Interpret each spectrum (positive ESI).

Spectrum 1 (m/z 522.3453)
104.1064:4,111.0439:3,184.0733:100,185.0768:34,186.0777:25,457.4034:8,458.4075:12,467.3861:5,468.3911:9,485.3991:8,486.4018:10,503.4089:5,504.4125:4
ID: Tentatively the lipid LPC 18:2 (C26H50NO7P, [M+H]+). What was isolated is the M+2 isotope of that ion. It comes off at 394 s.

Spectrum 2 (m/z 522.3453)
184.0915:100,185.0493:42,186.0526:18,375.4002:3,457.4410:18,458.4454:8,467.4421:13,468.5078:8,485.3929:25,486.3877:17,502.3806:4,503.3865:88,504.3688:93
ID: Tentative composition C26H51NO7P+. What was isolated is the M+2 isotope of that ion. It comes off at 395 s.

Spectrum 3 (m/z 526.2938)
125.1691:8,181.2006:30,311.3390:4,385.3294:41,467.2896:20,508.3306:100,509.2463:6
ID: The ion is C27H45NO7P+. This scan alone may not settle the call. It comes off at 398 s.

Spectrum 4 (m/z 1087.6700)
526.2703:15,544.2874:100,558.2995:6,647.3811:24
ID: The ion is C56H101N2O14P2+. This scan alone may not settle the call. Some main peaks are unassigned, so the spectrum may be mixed. It comes off at 400 s.

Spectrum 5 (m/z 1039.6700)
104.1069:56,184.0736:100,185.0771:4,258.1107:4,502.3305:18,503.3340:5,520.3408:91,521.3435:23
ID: Tentative composition C52H101N2O14P2+. It comes off at 402 s.
Peak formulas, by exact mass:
104.1069 C5H14NO+
184.0736 C5H15NO4P+

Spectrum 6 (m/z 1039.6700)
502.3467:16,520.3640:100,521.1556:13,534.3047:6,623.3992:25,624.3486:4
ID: Tentative composition C52H101N2O14P2+. This scan alone may not settle the call. Some main peaks are unassigned, so the spectrum may be mixed. It comes off at 402 s.

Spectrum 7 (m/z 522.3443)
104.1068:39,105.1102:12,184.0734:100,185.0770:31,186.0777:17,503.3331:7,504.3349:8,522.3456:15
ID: Tentatively the lipid LPC 18:2 (C26H50NO7P, [M+H]+). What was isolated is the M+2 isotope of that ion. It comes off at 404 s.

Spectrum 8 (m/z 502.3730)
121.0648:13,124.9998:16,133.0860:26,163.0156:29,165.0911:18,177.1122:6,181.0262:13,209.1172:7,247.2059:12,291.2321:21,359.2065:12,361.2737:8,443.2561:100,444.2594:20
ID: Tentative composition C27H52NO7+. It comes off at 404 s.

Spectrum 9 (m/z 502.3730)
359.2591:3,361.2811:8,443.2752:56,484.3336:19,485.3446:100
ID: Ion C27H52NO7+, likely [M+NH4]+ of C27H48O7; structure open. This scan alone may not settle the call. It comes off at 405 s.
Peak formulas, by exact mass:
485.3446 C27H49O7+ (NH3 lost)
Candidates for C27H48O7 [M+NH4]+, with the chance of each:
CCCCCCCCCc1ccc(OCCOCCOCCOCCOCCOCCO)cc1 37%
not listed 63%

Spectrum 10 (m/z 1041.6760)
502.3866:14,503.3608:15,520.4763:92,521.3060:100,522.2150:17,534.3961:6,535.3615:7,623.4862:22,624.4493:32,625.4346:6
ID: Tentative composition C52H101N2O14P2+. What was isolated is the M+2 isotope of that ion. It comes off at 407 s.

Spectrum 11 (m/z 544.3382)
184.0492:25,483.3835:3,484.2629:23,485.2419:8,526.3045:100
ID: Tentative composition C28H51NO7P+. This scan alone may not settle the call. It comes off at 409 s.
Peak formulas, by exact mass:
526.3045 C28H47O7P+•

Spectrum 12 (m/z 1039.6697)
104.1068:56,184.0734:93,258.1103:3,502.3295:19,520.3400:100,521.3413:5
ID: Tentative composition C52H101N2O14P2+. It comes off at 410 s.
Peak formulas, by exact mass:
104.1068 C5H14NO+
184.0734 C5H15NO4P+

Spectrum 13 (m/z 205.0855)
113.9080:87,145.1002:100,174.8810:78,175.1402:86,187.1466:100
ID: Tentative composition C12H13O3+. It comes off at 411 s.

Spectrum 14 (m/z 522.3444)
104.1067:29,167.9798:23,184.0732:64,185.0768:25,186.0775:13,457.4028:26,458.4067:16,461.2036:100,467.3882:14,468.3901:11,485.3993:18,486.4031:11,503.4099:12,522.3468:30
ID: Low-mass fragments fit 104.1067 C5H14NO+. It comes off at 415 s.

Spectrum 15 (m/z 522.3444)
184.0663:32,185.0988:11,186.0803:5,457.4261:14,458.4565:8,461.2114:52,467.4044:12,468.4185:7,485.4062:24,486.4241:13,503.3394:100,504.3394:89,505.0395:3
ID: Tentative composition C26H51NO7P+. What was isolated is the M+2 isotope of that ion. It comes off at 415 s.

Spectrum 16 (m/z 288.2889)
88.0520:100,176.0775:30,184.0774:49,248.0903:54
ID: The ion is C17H38NO2+. It comes off at 416 s.

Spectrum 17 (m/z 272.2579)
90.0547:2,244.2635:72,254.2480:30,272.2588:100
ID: Ion C16H34NO2+, likely [M+H]+ of C16H33NO2; structure open. It comes off at 426 s.
Peak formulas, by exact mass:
244.2635 C15H34NO+ (CO lost)
254.2480 C16H32NO+ (H2O lost)
272.2588 C16H34NO2+ (precursor)

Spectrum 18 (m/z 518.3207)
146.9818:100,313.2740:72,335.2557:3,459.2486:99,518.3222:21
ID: Tentatively the lipid LPC 16:0 (C24H50NO7P, [M+Na]+). It comes off at 426 s.
Peak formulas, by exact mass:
146.9818 C2H5NaO4P+
313.2740 C19H37O3+
459.2486 C21H41NaO7P+ (C3H9N lost)
518.3222 C24H50NNaO7P+ (precursor)

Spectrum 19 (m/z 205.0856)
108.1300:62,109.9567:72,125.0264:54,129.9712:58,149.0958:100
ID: Tentative composition C12H13O3+. It comes off at 429 s.

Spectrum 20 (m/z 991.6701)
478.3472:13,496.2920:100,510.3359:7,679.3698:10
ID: Tentative composition C48H101N2O14P2+. This scan alone may not settle the call. It comes off at 429 s.
Peak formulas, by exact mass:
478.3472 C35H44N+
679.3698 C28H61N2O12P2+

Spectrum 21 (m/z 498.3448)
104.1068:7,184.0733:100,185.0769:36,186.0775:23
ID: Tentative composition C24H51NO7P+. What was isolated is the M+2 isotope of that ion. It comes off at 431 s.

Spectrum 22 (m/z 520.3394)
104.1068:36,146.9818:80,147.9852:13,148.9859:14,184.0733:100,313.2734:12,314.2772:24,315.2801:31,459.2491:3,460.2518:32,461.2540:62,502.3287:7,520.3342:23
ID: Tentatively the lipid LPC 18:2 (C26H50NO7P, [M+H]+). It comes off at 432 s.

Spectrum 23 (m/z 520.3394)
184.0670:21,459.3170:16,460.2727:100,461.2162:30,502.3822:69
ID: The ion is C26H51NO7P+. This scan alone may not settle the call. Some main peaks are unassigned, so the spectrum may be mixed. It comes off at 433 s.

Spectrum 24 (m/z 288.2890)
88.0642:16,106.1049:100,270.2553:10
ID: The ion is C17H38NO2+. Some main peaks are unassigned, so the spectrum may be mixed. It comes off at 434 s.

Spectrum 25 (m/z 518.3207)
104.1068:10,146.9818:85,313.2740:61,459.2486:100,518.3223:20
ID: Tentatively the lipid LPC 16:0 (C24H50NO7P, [M+Na]+). It comes off at 434 s.
Peak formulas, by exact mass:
104.1068 C5H14NO+
146.9818 C2H5NaO4P+
313.2740 C19H37O3+
459.2486 C21H41NaO7P+ (C3H9N lost)
518.3223 C24H50NNaO7P+ (precursor)

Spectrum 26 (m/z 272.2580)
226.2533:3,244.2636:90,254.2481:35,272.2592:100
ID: Ion C16H34NO2+, likely [M+H]+ of C16H33NO2; structure open. It comes off at 435 s.
Peak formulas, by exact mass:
244.2636 C15H34NO+ (CO lost)
254.2481 C16H32NO+ (H2O lost)
272.2592 C16H34NO2+ (precursor)

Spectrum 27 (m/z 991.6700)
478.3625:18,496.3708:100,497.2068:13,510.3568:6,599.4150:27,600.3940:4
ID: The ion is C48H101N2O14P2+. This scan alone may not settle the call. It comes off at 442 s.

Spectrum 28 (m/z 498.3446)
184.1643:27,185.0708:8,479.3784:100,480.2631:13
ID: The ion is C24H51NO7P+. What was isolated is the M+2 isotope of that ion. It comes off at 442 s.

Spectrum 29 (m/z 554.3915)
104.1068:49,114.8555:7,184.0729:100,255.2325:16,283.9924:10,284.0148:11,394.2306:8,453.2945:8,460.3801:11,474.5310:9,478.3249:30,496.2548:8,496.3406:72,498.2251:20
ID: Tentative composition C26H57N3O7P+. This scan alone may not settle the call. It comes off at 443 s.
Peak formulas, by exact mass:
104.1068 C5H14NO+
184.0729 C5H15NO4P+
255.2325 C16H31O2+
496.3406 C24H51NO7P+ (C2H6N2 lost)

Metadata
Source: Homo sapiens
Extract: modified Folch chloroform/methanol
Method: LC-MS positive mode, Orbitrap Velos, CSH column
Material: plasma
Dataset: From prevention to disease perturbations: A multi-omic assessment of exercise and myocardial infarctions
